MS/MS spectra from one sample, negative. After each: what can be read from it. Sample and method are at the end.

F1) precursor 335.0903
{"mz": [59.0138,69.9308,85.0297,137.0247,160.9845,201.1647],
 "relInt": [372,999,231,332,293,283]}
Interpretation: Low-mass fragments fit 85.0297 C4H5O2-, 59.0138 C2H3O2-. Collision energy 27.5.

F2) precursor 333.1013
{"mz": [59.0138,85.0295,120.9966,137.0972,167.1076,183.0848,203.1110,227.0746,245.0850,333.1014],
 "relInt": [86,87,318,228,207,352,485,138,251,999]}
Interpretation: Low-mass fragments fit 137.0972 C9H13O-, 85.0295 C4H5O2-, 59.0138 C2H3O2-. Ranked ion formulas (unconfirmed): C14H21O7S- (79% of fragment height). Collision energy 27.5.

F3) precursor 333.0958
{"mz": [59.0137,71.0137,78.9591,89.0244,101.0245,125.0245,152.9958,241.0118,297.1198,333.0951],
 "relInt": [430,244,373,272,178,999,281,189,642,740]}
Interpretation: Neutral losses: HCl to 297.1198. Low-mass fragments fit 125.0245 C6H5O3-, 101.0245 C4H5O3-, 89.0244 C3H5O3-, 71.0137 C3H3O2-, 59.0137 C2H3O2-. Collision energy 27.5.

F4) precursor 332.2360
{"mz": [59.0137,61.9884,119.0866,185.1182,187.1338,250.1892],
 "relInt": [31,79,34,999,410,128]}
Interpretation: Ranked ion formulas (unconfirmed): C17H35NO3P- (74% of fragment height). Collision energy 27.5.

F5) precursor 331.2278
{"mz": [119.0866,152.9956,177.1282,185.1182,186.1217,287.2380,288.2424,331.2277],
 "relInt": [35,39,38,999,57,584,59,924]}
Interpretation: C21H31O3-; most likely C21H32O3 as [M-H]-. No structure assigned. Estimated probability 0.84. Collision energy 27.5.
Assigned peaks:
  185.1182 C10H17O3-
  287.2380 C20H31O- (loss of CO2)
  331.2277 C21H31O3- precursor

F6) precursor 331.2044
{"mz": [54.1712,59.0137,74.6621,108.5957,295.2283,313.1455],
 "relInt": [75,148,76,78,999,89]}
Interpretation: C18H32ClO3-; most likely C18H33ClO3 as [M-H]-. No structure assigned. Estimated probability 0.72. Collision energy 27.5.
Assigned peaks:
  59.0137 C2H3O2-
  295.2283 C18H31O3- (loss of HCl)

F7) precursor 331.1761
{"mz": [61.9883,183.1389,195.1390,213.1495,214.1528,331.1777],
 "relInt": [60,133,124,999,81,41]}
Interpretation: Ranked ion formulas (unconfirmed): C16H27O7- (79% of fragment height). If right, neutral C16H28O7, [M-H]-. If C16H27O7-: fragments: 213.1495 C12H21O3-, 195.1390 C12H19O2-, 183.1389 C11H19O2-. Collision energy 27.5.

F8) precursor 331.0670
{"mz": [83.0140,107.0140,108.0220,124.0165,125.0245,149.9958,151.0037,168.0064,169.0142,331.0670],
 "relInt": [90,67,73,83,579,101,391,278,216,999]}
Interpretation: [M-H]- of C13H16O10; a weak lead is O=C(O)c1c(O)cc(OC2OC(CO)C(O)C(O)C2O)cc1O or something close to it. Estimated probability 0.52. Collision energy 27.5.
Assigned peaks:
  83.0140 C4H3O2-
  108.0220 C6H4O2-•
  124.0165 C6H4O3-•
  125.0245 C6H5O3-
  168.0064 C7H4O5-•
  169.0142 C7H5O5-
  331.0670 C13H15O10- precursor
Structure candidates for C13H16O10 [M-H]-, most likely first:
  O=C(O)c1c(O)cc(OC2OC(CO)C(O)C(O)C2O)cc1O, p=0.18
  O=C(O)c1c(O)cc(O)cc1OC1OC(CO)C(O)C(O)C1O, p=0.05
  other, p=0.77

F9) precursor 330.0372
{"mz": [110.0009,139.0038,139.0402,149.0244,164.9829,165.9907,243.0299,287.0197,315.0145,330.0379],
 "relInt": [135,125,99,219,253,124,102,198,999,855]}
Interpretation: Ranked ion formulas (unconfirmed): C14H8N3O7- (88% of fragment height). If right, neutral C14H9N3O7, [M-H]-. If C14H8N3O7-: fragments: 243.0299 C13H7O5-, 149.0244 C8H5O3-. Collision energy 27.5.

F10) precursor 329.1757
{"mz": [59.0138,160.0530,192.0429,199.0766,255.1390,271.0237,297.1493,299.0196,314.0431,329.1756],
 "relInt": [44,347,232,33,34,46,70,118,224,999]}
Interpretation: C20H25O4-; most likely C20H26O4 as [M-H]-. No structure assigned. Estimated probability 0.77. Collision energy 27.5.
Assigned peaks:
  59.0138 C2H3O2-
  160.0530 C10H8O2-•
  192.0429 C10H8O4-•
  199.0766 C13H11O2-
  255.1390 C17H19O2- (loss of C3H6O2)
  329.1756 C20H25O4- precursor
Structure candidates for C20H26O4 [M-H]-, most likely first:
  COc1cc(C=CC(=O)OCC=C(C)CCC=C(C)C)ccc1O, p=0.35
  COc1cc(C=CC(=O)O)ccc1OCC=C(C)CCC=C(C)C, p=0.05
  other, p=0.60

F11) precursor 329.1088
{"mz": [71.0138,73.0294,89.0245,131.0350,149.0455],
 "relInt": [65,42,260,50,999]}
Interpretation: Neutral losses: C6H12O6 to 149.0455. Low-mass fragments fit 89.0245 C3H5O3-, 71.0138 C3H3O2-. Collision energy 27.5.

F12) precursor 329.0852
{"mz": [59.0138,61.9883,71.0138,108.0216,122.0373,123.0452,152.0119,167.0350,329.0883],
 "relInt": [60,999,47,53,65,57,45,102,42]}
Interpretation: Low-mass fragments fit 123.0452 C7H7O2-, 59.0138 C2H3O2-. Ranked ion formulas (unconfirmed): C10H21N2O6S2- (95% of fragment height). Collision energy 27.5.

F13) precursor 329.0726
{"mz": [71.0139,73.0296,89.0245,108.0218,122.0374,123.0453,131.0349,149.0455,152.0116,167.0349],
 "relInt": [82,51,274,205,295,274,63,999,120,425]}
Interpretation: Low-mass fragments fit 123.0453 C7H7O2-, 89.0245 C3H5O3-, 73.0296 C3H5O2-, 71.0139 C3H3O2-. Collision energy 27.5.

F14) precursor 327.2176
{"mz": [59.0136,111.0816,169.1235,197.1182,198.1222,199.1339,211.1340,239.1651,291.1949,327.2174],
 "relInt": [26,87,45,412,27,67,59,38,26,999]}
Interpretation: C18H31O5-; most likely C18H32O5 as [M-H]-. No structure assigned. Likely class: Fatty Acyls. Estimated probability 1.00. Collision energy 27.5.
Assigned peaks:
  59.0136 C2H3O2-
  111.0816 C7H11O-
  169.1235 C10H17O2-
  197.1182 C11H17O3-
  199.1339 C11H19O3-
  211.1340 C12H19O3-
  239.1651 C14H23O3- (loss of C4H8O2)
  327.2174 C18H31O5- precursor

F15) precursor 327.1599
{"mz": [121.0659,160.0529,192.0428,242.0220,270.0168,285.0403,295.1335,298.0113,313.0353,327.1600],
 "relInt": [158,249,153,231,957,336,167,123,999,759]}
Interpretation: Neutral losses: CH4O to 295.1335. Low-mass fragments fit 121.0659 C8H9O-. Collision energy 27.5.

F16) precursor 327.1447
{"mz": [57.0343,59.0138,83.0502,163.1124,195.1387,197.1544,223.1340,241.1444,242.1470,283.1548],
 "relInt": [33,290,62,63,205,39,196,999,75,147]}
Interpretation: C16H23O7-; most likely C16H24O7 as [M-H]-. No structure assigned. Estimated probability 0.89. Collision energy 27.5.
Assigned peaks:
  59.0138 C2H3O2-
  83.0502 C5H7O-
  163.1124 C11H15O-
  195.1387 C12H19O2-
  223.1340 C13H19O3-
  241.1444 C13H21O4- (loss of C3H2O3)
  283.1548 C15H23O5- (loss of CO2)

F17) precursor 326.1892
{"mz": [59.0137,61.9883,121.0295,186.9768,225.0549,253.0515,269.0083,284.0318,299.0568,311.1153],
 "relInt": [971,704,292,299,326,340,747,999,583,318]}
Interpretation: Low-mass fragments fit 59.0137 C2H3O2-. Collision energy 27.5.

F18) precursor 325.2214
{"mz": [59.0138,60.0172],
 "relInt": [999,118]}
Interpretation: Low-mass fragments fit 59.0138 C2H3O2-. Ranked ion formulas (unconfirmed): C19H33O2S- (54% of fragment height). Collision energy 27.5.

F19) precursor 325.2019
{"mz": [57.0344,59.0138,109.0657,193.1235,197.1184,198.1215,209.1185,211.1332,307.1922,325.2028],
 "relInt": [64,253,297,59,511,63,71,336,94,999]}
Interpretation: A weak lead: FA 18:3;O3, C18H30O5, [M-H]-. Estimated probability 0.64. Collision energy 27.5.
Assigned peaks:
  57.0344 C3H5O-
  59.0138 C2H3O2-
  109.0657 C7H9O-
  193.1235 C12H17O2-
  197.1184 C11H17O3-
  209.1185 C12H17O3-
  307.1922 C18H27O4- (loss of H2O)
  325.2028 C18H29O5- precursor

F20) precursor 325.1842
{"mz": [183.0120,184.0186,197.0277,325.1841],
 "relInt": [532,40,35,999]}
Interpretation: [M-H]- of C18H30O3S; a weak lead is 4-dodecan-6-ylbenzenesulfonic acid, CCCCCCC(CCCCC)c1ccc(S(=O)(=O)O)cc1 or something close to it. Likely class: Benzene and substituted derivatives. Estimated probability 0.52. Collision energy 27.5.
Assigned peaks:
  183.0120 C8H7O3S-
  197.0277 C9H9O3S-
  325.1841 C18H29O3S- precursor
Structure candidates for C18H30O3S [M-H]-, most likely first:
  4-dodecan-3-ylbenzenesulfonic acid, CCCCCCCCCC(CC)c1ccc(S(=O)(=O)O)cc1, p=0.30
  4-dodecan-2-ylbenzenesulfonic acid, CCCCCCCCCCC(C)c1ccc(S(=O)(=O)O)cc1, p=0.09
  4-dodecan-6-ylbenzenesulfonic acid, CCCCCCC(CCCCC)c1ccc(S(=O)(=O)O)cc1, p=0.03
  4-(4,6,8-trimethylnonan-3-yl)benzenesulfonic acid, CCC(c1ccc(S(=O)(=O)O)cc1)C(C)CC(C)CC(C)C, p=0.03
  other, p=0.55

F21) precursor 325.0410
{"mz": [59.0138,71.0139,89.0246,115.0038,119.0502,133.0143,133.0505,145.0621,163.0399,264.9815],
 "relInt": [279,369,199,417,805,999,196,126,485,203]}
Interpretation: Ranked ion formulas (unconfirmed): C10H13O12- (65% of fragment height). If right, neutral C10H14O12, [M-H]-. If C10H13O12-: peaks explained: 133.0505 C5H9O4-, 133.0143 C4H5O5-, 115.0038 C4H3O4-, 89.0246 C3H5O3-, 71.0139 C3H3O2-, 59.0138 C2H3O2-. Collision energy 27.5.

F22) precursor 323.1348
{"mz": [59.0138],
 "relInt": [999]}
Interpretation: C13H23O9-; most likely C13H24O9 as [M-H]-. No structure assigned. Estimated probability 0.73. Collision energy 27.5.
Assigned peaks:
  59.0138 C2H3O2-
Structure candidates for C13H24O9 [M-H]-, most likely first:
  CCC1OC(OC2CC(O)C(O)C(CO)O2)C(O)C(O)C1O, p=0.12
  CC1C(CO)OC(OC2CC(CO)OC(O)C2O)C(O)C1O, p=0.06
  COC1C(O)OC(CO)C(O)C1OC1OC(C)C(O)CC1O, p=0.03
  other, p=0.79

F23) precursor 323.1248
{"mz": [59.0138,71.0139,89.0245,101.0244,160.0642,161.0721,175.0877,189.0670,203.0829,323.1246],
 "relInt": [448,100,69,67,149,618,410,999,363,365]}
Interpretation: [M-H]- of C15H20N2O6, probably Quinoxalinedione + 2Methyl +, Cc1cc2[nH]c(=O)c(=O)n(CC(O)C(O)C(O)CO)c2cc1C. Likely class: Diazanaphthalenes. Estimated probability 0.83. Collision energy 27.5.
Assigned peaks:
  59.0138 C2H3O2-
  71.0139 C3H3O2-
  89.0245 C3H5O3-
  101.0244 C4H5O3-
  160.0642 C9H8N2O-•
  161.0721 C9H9N2O-
  175.0877 C10H11N2O-
  189.0670 C10H9N2O2- (piece *n1c(=O)c(=O)[nH]c2cc(C)c(C)cc21)
  203.0829 C11H11N2O2- (piece *Cn1c(=O)c(=O)[nH]c2cc(C)c(C)cc21)
  323.1246 C15H19N2O6- precursor
Structure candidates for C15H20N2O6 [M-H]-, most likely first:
  Quinoxalinedione + 2Methyl +, Cc1cc2[nH]c(=O)c(=O)n(CC(O)C(O)C(O)CO)c2cc1C, p=0.83
  other, p=0.17

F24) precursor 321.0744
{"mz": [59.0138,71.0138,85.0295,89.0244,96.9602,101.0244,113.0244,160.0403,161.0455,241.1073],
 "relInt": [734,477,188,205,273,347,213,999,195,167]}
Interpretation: Neutral losses: HPO3 to 241.1073. Low-mass fragments fit 113.0244 C5H5O3-, 101.0244 C4H5O3-, 89.0244 C3H5O3-, 85.0295 C4H5O2-, 71.0138 C3H3O2-, 59.0138 C2H3O2-. Collision energy 27.5.

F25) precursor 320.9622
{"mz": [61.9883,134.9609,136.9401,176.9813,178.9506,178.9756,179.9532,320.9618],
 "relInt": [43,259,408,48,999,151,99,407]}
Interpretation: Reads as inorganic or metal-containing ion. Estimated probability 0.80. Collision energy 27.5.

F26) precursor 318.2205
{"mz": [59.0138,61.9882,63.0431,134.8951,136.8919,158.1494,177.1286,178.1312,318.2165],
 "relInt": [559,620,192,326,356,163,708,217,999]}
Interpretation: Low-mass fragments fit 59.0138 C2H3O2-. Ranked ion formulas (unconfirmed): C16H33NO3P- (32% of fragment height). Collision energy 27.5.

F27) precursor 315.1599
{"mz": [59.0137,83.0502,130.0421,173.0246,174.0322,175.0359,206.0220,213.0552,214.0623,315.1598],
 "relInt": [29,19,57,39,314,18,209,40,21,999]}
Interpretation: C19H23O4-; most likely C19H24O4 as [M-H]-. No structure assigned. Estimated probability 0.80. Collision energy 27.5.
Assigned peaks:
  59.0137 C2H3O2-
  83.0502 C5H7O-
  130.0421 C9H6O-•
  174.0322 C10H6O3-•
  315.1598 C19H23O4- precursor

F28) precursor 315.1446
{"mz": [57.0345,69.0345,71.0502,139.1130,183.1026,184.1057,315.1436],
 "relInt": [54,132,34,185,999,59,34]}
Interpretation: C15H23O7-; most likely C15H24O7 as [M-H]-. No structure assigned. Estimated probability 0.79. Collision energy 27.5.
Assigned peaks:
  57.0345 C3H5O-
  69.0345 C4H5O-
  139.1130 C9H15O-
  183.1026 C10H15O3-
  315.1436 C15H23O7- precursor

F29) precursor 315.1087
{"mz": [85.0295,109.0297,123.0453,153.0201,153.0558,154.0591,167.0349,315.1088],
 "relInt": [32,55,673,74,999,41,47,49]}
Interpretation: [M-H]- of C14H20O8; a weak lead is Cimidahurinine, OCCc1ccc(O)c(OC2OC(CO)C(O)C(O)C2O)c1 or something close to it. Likely class: Organooxygen compounds. Estimated probability 0.51. Collision energy 27.5.
Assigned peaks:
  109.0297 C6H5O2-
  123.0453 C7H7O2-
  153.0201 C7H5O4-
  153.0558 C8H9O3-
  167.0349 C8H7O4-
  315.1088 C14H19O8- precursor
Structure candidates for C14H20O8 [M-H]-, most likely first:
  2-Hydroxy-4-(2-hydroxyethyl)phenyl-beta-D-glucopyranoside, OCCc1ccc(OC2OC(CO)C(O)C(O)C2O)c(O)c1, p=0.10
  Cimidahurinine, OCCc1ccc(O)c(OC2OC(CO)C(O)C(O)C2O)c1, p=0.05
  other, p=0.85

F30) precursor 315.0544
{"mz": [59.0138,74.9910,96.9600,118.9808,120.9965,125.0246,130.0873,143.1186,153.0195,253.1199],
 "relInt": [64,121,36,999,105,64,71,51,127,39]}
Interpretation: Ranked ion formulas (unconfirmed): C13H15O7S- (67% of fragment height). If right, neutral C13H16O7S, [M-H]-. If C13H15O7S-: fragments: 153.0195 C7H5O4-, 125.0246 C6H5O3-, 120.9965 C3H5O3S-, 118.9808 C3H3O3S-, 74.9910 C2H3OS-, 59.0138 C2H3O2-. Collision energy 27.5.

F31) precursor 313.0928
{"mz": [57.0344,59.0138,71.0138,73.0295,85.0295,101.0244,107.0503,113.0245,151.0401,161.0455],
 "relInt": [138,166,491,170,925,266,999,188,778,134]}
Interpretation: [M-H]- of C14H18O8; a weak lead is O=C(O)Cc1ccc(OC2OC(CO)C(O)C(O)C2O)cc1 or something close to it. Estimated probability 0.51. Collision energy 27.5.
Assigned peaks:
  57.0344 C3H5O-
  59.0138 C2H3O2-
  71.0138 C3H3O2-
  73.0295 C3H5O2-
  85.0295 C4H5O2-
  101.0244 C4H5O3-
  107.0503 C7H7O-
  113.0245 C5H5O3-
  151.0401 C8H7O3-
  161.0455 C6H9O5-
Structure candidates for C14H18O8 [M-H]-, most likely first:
  O=C(O)Cc1ccc(OC2OC(CO)C(O)C(O)C2O)cc1, p=0.26
  other, p=0.74

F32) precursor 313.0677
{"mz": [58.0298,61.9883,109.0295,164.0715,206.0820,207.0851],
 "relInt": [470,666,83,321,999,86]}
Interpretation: Low-mass fragments fit 109.0295 C6H5O2-, 58.0298 C2H4NO-. Collision energy 27.5.

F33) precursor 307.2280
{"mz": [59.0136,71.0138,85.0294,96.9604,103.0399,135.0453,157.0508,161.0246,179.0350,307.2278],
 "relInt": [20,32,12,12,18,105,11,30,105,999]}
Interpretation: Best ion formula, uncertain: C19H31O3-. Estimated probability 0.68. Collision energy 27.5.
Assigned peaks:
  59.0136 C2H3O2-
  71.0138 C3H3O2-
  85.0294 C4H5O2-
  103.0399 C4H7O3-
  135.0453 C8H7O2-
  307.2278 C19H31O3- precursor

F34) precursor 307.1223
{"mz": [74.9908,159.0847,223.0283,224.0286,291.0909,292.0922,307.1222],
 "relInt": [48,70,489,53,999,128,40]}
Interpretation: Ranked ion formulas (unconfirmed): C13H23O6S- (63% of fragment height); C16H20ClN2O2- (49% of fragment height). If right, neutral C13H24O6S, [M-H]-. If C13H23O6S-: peaks explained: 291.0909 C12H19O6S-, 223.0283 C7H11O6S-, 159.0847 C8H15OS-, 74.9908 C2H3OS-. Collision energy 27.5.

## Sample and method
Study organism: Zanthoxylum armatum
Mass spectrometer: Q Exactive
Data set: Reference metabolome of Zanthoxylum armatum, several tissues, redundant spectra removed
